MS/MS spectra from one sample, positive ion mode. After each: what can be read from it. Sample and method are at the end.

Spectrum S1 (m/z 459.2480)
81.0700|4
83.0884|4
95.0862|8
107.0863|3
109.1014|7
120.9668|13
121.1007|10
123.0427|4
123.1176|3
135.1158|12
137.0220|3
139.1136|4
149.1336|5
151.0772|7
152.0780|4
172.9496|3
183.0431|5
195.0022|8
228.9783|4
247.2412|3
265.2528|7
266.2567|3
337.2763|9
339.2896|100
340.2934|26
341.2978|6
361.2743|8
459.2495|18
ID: Composition C21H41NaO7P+; not identified further. tR 7.5 min.

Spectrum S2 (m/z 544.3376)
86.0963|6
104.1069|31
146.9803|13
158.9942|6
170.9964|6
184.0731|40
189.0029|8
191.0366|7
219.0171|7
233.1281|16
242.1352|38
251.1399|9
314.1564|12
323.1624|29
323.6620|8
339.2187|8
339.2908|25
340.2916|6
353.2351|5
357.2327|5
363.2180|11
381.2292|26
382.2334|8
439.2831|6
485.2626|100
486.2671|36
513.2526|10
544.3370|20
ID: Likely formula C26H52NO7P ([M+Na]+, ion C26H52NNaO7P+). Class: Glycerophospholipids. Estimated probability 0.98. tR 7.4 min.
Peaks:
  86.0963 C5H12N+
  104.1069 C5H14NO+
  233.1281 C9H23NaO3P+
  242.1352 C10H21NNaO4+
  323.1624 C14H28O6P+
  339.2908 C21H39O3+
  485.2626 C23H43NaO7P+ loss of C3H9N
  544.3370 C26H52NNaO7P+ (precursor)

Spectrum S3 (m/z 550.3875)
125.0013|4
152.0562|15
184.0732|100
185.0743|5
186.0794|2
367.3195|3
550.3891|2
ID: Likely formula C28H56NO7P ([M+H]+, ion C28H57NO7P+). Class: Glycerophospholipids. Estimated probability 0.98. tR 7.7 min.
Peaks:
  184.0732 C5H15NO4P+
  550.3891 C28H57NO7P+ (precursor)

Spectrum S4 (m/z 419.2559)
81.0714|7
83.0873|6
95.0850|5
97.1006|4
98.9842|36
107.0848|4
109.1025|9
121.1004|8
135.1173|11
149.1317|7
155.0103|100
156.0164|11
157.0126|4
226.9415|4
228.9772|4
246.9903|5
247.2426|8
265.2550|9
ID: Composition C21H40O6P+; not identified further. Class: Glycerophospholipids. Estimated probability 0.95. tR 7.5 min.
Peaks:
  95.0850 C7H11+
  97.1006 C7H13+
  98.9842 H4O4P+
  107.0848 C8H11+
  121.1004 C9H13+
  135.1173 C10H15+
  149.1317 C11H17+
  155.0103 C3H8O5P+
  247.2426 C18H31+

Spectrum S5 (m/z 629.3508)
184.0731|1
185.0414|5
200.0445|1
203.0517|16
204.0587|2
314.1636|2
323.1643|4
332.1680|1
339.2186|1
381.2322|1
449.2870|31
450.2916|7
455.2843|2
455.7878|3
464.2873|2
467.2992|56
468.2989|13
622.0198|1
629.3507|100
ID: Likely formula C30H54O12 ([M+Na]+, ion C30H54NaO12+). Estimated probability 0.89. tR 7.4 min.
Possible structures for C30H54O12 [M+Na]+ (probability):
  CCCCCCCCC=CCCCCCCCC(=O)OCC1OC(CO)(OC2OC(CO)C(O)C(O)C2O)C(O)C1O (0.08)
  CCCCCCCCC=CCCCCCCCC(=O)OC1C(O)C(CO)OC1(CO)OC1OC(CO)C(O)C(O)C1O (0.07)
  CCCCCCCCC=CCCCCCCCC(=O)OCC1OC(OC2OC(CO)C(O)C(O)C2O)C(O)C(O)C1O (0.06)
  CCCCCCCCC=CCCCCCCCC(=O)OCC1(OC2OC(CO)C(O)C(O)C2O)OC(CO)C(O)C1O (0.03)
  something else (0.76)
Peaks:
  185.0414 C6H10NaO5+
  203.0517 C6H12NaO6+
  323.1643 C21H23O3+
  449.2870 C24H42NaO6+
  455.2843 C21H43O10+
  629.3507 C30H54NaO12+ (precursor)

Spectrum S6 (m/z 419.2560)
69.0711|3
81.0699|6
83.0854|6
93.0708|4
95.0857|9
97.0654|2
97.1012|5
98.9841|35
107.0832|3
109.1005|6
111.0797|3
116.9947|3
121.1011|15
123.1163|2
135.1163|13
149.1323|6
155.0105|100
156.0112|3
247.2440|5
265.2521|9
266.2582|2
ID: [M+H]+ of C21H39O6P; a weak lead is CPA(18:1(9Z)/0:0), CCCCCCCCC=CCCCCCCCC(=O)OCC1COP(=O)(O)O1 or something close to it. Class: Glycerophospholipids. Estimated probability 0.50. tR 7.6 min.
Peaks:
  81.0699 C6H9+
  83.0854 C6H11+
  95.0857 C7H11+
  97.1012 C7H13+
  98.9841 H4O4P+
  109.1005 C8H13+
  121.1011 C9H13+
  135.1163 C10H15+
  149.1323 C11H17+
  155.0105 C3H8O5P+
  265.2521 C18H33O+

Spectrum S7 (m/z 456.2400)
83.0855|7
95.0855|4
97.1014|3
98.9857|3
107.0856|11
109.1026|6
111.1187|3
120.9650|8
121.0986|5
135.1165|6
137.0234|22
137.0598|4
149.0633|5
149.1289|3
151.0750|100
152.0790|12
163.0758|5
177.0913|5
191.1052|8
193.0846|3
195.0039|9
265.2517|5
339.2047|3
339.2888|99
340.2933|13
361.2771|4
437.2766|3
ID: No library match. No formula scored well. Low-mass fragments fit 135.1165 C10H15+, 107.0856 C8H11+, 83.0855 C6H11+. tR 7.5 min.

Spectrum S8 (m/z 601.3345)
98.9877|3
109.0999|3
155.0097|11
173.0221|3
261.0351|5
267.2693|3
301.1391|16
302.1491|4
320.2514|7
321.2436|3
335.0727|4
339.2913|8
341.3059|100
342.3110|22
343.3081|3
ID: Likely the lipid LPI 18:0 (C27H53O12P, [M+H]+). A better scan would help confirm this. Estimated probability 0.71. tR 7.4 min.
Peaks:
  155.0097 C3H8O5P+
  335.0727 C9H20O11P+
  341.3059 C21H41O3+

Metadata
Source given for the study: food metagenome
Mass spectrometer: maXis
Material: food and beverage
Method: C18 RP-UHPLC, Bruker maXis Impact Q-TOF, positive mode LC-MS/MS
Extract: ethanol
Project: Global Foodomics dataset 3500
